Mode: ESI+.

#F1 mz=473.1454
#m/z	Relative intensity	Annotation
85.0292	11	C4H5O2+
97.0289	2
103.0396	2
109.0652	2
129.0187	2
207.0807	6	C15H11O+
209.0961	6
221.0974	5	C16H13O+
224.0824	2
235.0759	12	C16H11O2+
235.1119	2
236.0844	5
237.0922	2
239.1076	13	C16H15O2+
249.0911	6
250.0979	2
251.1067	2
252.0787	5
253.0875	2
255.1024	9	C16H15O3+
263.1080	11	C18H15O2+
267.1023	100	C17H15O3+
268.1058	16
279.1028	9	C18H15O3+ (C6H10O7 lost)
281.1179	13	C18H17O3+ (C6H8O7 lost)
282.1221	2
290.0939	3
291.1012	7
305.1173	9
309.1129	43	C19H17O4+ (C5H8O6 lost)
310.1162	11
333.1129	16	C21H17O4+ (C3H8O6 lost)
334.1165	3
351.1238	26	C21H19O5+ (C3H6O5 lost)
352.1258	5
455.1341	7
Result: C24H25O10+; most likely C24H24O10 as [M+H]+. No structure assigned. Confidence 0.77. It comes off at 15.2 min.

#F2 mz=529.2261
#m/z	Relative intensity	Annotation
82.9182	1
84.0818	1
92.0734	1
119.9681	1
123.0424	1	C5H8NaO2+
137.0603	1	C8H9O2+
142.8672	1
192.8738	1
281.1732	7	C14H26NaO4+
385.1415	1
443.2261	5	C20H36NaO9+ (C3H2O3 lost)
485.2375	14	C22H38NaO10+ (CO2 lost)
486.2421	4
529.2283	100	C23H38NaO12+ (precursor)
Result: Tentative composition C23H38NaO12+. Confidence 0.61. It comes off at 15.1 min.

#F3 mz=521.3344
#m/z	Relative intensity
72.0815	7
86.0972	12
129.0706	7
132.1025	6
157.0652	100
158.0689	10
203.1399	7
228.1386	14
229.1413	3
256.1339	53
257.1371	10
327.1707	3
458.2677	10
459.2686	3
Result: Low-mass fragments fit 157.0652 C11H9O+, 132.1025 C6H14NO2+, 129.0706 C10H9+, 86.0972 C5H12N+, 72.0815 C4H10N+. No confident formula. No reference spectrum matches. It comes off at 15.3 min.

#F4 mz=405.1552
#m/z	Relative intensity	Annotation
57.0344	6	C3H5O+
71.0137	4
79.0550	3
91.0550	4
93.0706	7	C7H9+
95.0499	3
107.0497	5	C7H7O+
121.0654	13	C8H9O+
123.0447	4	C7H7O2+
125.0602	6	C7H9O2+
135.0444	7	C8H7O2+
137.0599	4
138.0682	5
147.0447	5	C9H7O2+
149.0600	6	C9H9O2+
150.0681	5
151.0395	100	C8H7O3+
152.0427	10
153.0553	7	C8H9O3+
153.0914	16	C9H13O2+
163.0395	3
165.0548	4
167.0709	5	C9H11O3+
177.0556	6	C10H9O3+
178.0629	27	C10H10O3+•
179.0674	5
181.0864	36	C10H13O3+
182.0901	5
195.0658	14	C10H11O4+
196.0735	20	C10H12O4+•
197.0769	3
209.0815	47	C11H13O4+ (C10H12O4 lost)
210.0865	8
211.0968	8	C11H15O4+ (C10H10O4 lost)
253.1077	8	C13H17O5+ (C8H8O3 lost)
405.1543	14	C21H25O8+ (precursor)
Result: C21H25O8+; most likely C21H24O8 as [M+H]+. No structure assigned. Confidence 0.88. It comes off at 15.1 min.

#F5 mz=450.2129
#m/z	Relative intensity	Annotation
57.0342	10	C3H5O+
93.0705	12	C7H9+
95.0860	4
107.0496	11	C7H7O+
121.0654	9	C8H9O+
125.0602	4
135.0438	3
137.0603	4	C8H9O2+
138.0552	30
138.0667	4
147.0446	8	C9H7O2+
149.0604	3
150.0679	4
151.0395	100	C8H7O3+
152.0431	13
153.0548	13	C8H9O3+
153.0912	10	C9H13O2+
165.0548	3
165.0925	3
177.0553	3
178.0635	33	C10H10O3+•
179.0680	3
181.0865	46	C10H13O3+
182.0905	4
195.0660	17	C10H11O4+
196.0737	16	C10H12O4+•
209.0814	53	C11H13O4+
210.0861	10
211.0964	10
223.0965	3
253.1077	12	C13H17O5+ (C10H15NO3 lost)
300.1970	3
331.1198	3
373.1290	3
405.1557	100	C21H25O8+ (C2H7N lost)
406.1592	38
Result: Tentative composition C23H32NO8+. Confidence 0.61. It comes off at 15.1 min.

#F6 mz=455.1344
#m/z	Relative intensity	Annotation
221.0958	4
224.0840	4
237.0914	6	C16H13O2+
239.1067	5
242.0947	10	C15H14O3+•
247.0767	4
249.0920	10	C17H13O2+
253.1228	8	C17H17O2+
255.1012	8
262.0995	4
263.1072	11	C18H15O2+ (C6H8O7 lost)
264.0785	5
266.0940	4
273.0910	4
279.1022	21	C18H15O3+ (C6H8O6 lost)
280.1075	6
281.1180	26	C18H17O3+ (C6H6O6 lost)
282.1209	5
287.1071	4
290.0938	5
291.1009	4
301.0851	4
305.1172	15
306.1212	4
307.0973	5	C19H15O4+ (C5H8O5 lost)
308.1033	4
309.1124	24
310.1159	4
318.0886	4
323.1278	5
333.1129	26	C21H17O4+ (C3H6O5 lost)
334.1157	5
351.1238	100	C21H19O5+ (C3H4O4 lost)
352.1270	25
437.1231	5
455.1314	11	C24H23O9+ (precursor)
Result: Tentative composition C24H23O9+. Confidence 0.77. It comes off at 15.2 min.

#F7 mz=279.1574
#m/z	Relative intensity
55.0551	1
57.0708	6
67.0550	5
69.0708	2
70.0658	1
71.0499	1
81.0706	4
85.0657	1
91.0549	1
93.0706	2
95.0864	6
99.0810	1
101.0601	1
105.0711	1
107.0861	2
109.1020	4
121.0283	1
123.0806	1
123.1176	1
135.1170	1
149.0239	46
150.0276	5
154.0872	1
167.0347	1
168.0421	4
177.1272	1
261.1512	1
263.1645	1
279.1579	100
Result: The ion is C14H24NaO4+. A better scan would help confirm this. It comes off at 15.1 min.

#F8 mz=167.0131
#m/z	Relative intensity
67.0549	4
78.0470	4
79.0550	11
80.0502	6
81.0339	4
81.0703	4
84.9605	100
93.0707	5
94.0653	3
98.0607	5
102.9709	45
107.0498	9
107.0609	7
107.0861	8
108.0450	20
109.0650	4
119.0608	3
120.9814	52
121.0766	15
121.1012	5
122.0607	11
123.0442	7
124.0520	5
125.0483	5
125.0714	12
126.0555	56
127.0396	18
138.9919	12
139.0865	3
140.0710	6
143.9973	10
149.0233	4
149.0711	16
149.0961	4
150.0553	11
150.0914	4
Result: Probably not a sample metabolite as such: calcium adduct ion, CaC5H7N2O2+. Confidence 0.65. It comes off at 15.1 min.

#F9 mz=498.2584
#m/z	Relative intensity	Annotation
112.0375	15	C3H7NNaO2+
157.0653	1
237.0860	3	C9H14N2NaO4+
268.1324	4	C15H19NNaO2+
278.1163	2	C16H17NNaO2+
296.1266	8
297.1292	2
314.1374	4	C16H21NNaO4+ (C9H16N2O2 lost)
367.1639	41	C19H24N2NaO4+ (C6H13NO2 lost)
368.1673	8
385.1745	21	C19H26N2NaO5+ (C6H11NO lost)
386.1789	5
480.2490	17	C25H35N3NaO5+ (H2O lost)
481.2523	5
498.2594	100	C25H37N3NaO6+ (precursor)
Result: C25H37N3NaO6+; most likely C25H37N3O6 as [M+Na]+. No structure assigned. Confidence 0.77. It comes off at 15.3 min.

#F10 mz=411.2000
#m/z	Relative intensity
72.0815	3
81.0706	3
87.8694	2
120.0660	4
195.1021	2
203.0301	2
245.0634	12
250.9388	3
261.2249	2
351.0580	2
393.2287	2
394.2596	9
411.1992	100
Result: Tentative composition C19H32NaO8+. It comes off at 15.2 min.

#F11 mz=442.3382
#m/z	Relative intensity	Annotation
53.0030	4	C3HO+
57.0342	5	C3H5O+
59.0501	100	C3H7O+
84.0816	12
117.0915	34	C6H13O2+
130.0866	7
175.1334	22	C9H19O3+
233.1752	10	C12H25O4+
425.2542	2
425.3114	39
426.3153	10
Result: Likely PPG (7), CC(O)COC(C)COC(C)COC(C)COC(C)COC(C)COC(C)CO (C21H44O8, [M+NH4]+). Class: Organooxygen compounds. Confidence 0.82. It comes off at 15.3 min.
Possible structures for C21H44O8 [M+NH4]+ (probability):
- PPG (7), CC(O)COC(C)COC(C)COC(C)COC(C)COC(C)COC(C)CO (82%)
- CC(O)COCC(C)OCC(C)OCC(C)OCC(C)OCC(C)OCC(C)O (3%)
- other (15%)

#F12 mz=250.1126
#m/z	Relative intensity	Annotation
59.0499	3
69.0707	17	C5H9+ (C6H7N5S lost)
81.0704	3
93.0705	2
95.0863	2
98.9849	25
134.0466	10	C5H4N5+ (C6H12S lost)
161.0711	3
165.0235	6	C6H5N4S+ (C5H11N lost)
172.0871	3
173.0716	8
182.0501	100	C6H8N5S+ (C5H8 lost)
183.0536	10
187.0870	7
194.0502	15	C7H8N5S+ (C4H8 lost)
203.0818	2
214.0984	3
215.0823	8
233.0929	13
250.1131	53	C11H16N5S+ (precursor)
Result: Tentatively N-(3-methylbut-2-enyl)-2-methylsulfanyl-7H-purin-6-amine, CSc1nc(NCC=C(C)C)c2[nH]cnc2n1 (C11H15N5S, [M+H]+). Confidence 0.57. It comes off at 15.2 min.
Possible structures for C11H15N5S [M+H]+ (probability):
- N-(3-methylbut-2-enyl)-2-methylsulfanyl-7H-purin-6-amine, CSc1nc(NCC=C(C)C)c2[nH]cnc2n1 (57%)
- other (43%)

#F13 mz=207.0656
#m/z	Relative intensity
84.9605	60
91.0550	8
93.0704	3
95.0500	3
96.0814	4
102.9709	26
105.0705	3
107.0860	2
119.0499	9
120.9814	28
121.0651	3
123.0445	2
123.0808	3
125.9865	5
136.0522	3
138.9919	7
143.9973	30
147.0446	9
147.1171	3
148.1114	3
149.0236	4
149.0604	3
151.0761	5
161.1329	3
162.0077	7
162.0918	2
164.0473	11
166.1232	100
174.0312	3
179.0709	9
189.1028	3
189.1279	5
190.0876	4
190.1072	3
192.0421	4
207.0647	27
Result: The ion is C11H11O4+. Some main peaks are unassigned, so the spectrum may be mixed. It comes off at 15.3 min.

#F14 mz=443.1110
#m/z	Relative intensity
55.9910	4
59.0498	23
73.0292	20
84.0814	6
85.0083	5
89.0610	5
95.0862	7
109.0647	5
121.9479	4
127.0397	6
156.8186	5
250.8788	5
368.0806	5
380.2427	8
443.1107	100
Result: Losses from the precursor: C2H5NO2 to 368.0806. Low-mass fragments fit 127.0397 C6H7O3+, 95.0862 C7H11+, 84.0814 C5H10N+, 73.0292 C3H5O2+, 59.0498 C3H7O+. Often a marker: 84.0814 (lysine or pipecolate immonium); isomers are possible. No confident formula. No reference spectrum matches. It comes off at 15.2 min.

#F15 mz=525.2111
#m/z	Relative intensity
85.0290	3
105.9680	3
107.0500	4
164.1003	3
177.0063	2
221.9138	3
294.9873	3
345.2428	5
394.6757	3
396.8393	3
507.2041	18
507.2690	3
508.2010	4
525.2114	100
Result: Tentative composition C27H34NaO9+. It comes off at 15.2 min.

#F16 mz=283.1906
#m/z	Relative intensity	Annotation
57.0707	8	C4H9+
67.0550	17	C5H7+
69.0341	6	C4H5O+
69.0707	10	C5H9+
71.0499	10	C4H7O+
73.0292	6	C3H5O2+
79.0549	16	C6H7+
81.0704	25	C6H9+
83.0862	8	C6H11+
85.0652	5	C5H9O+ (C11H18O3 lost)
89.0605	100
91.0549	9	C7H7+ (C9H20O4 lost)
93.0704	8	C7H9+ (C9H18O4 lost)
95.0863	28	C7H11+ (C9H16O4 lost)
97.0653	6	C6H9O+ (C10H18O3 lost)
97.1021	6	C7H13+ (C9H14O4 lost)
105.0705	7	C8H9+ (C8H18O4 lost)
107.0860	18	C8H11+ (C8H16O4 lost)
109.1017	10	C8H13+ (C8H14O4 lost)
114.9620	93
121.0655	10	C8H9O+ (C8H18O3 lost)
121.1013	7	C9H13+ (C7H14O4 lost)
125.0966	6	C8H13O+ (C8H14O3 lost)
131.0865	6	C10H11+ (C6H16O4 lost)
133.0865	45
135.0814	5	C9H11O+ (C7H16O3 lost)
135.1164	5
135.8412	4
145.1012	5	C11H13+ (C5H14O4 lost)
147.0445	21	C9H7O2+ (C7H20O2 lost)
171.0241	27
177.1127	6
239.1478	9
247.1704	16	C16H23O2+ (2 H2O lost)
265.1808	38	C16H25O3+ (H2O lost)
283.1892	19	C16H27O4+ (precursor)
Result: C16H27O4+; most likely C16H26O4 as [M+H]+. No structure assigned. Confidence 0.87. It comes off at 15.2 min.

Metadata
Organism or sample type: Cyrtopodium glutiniferum
MS platform: Q Exactive Plus
Preparation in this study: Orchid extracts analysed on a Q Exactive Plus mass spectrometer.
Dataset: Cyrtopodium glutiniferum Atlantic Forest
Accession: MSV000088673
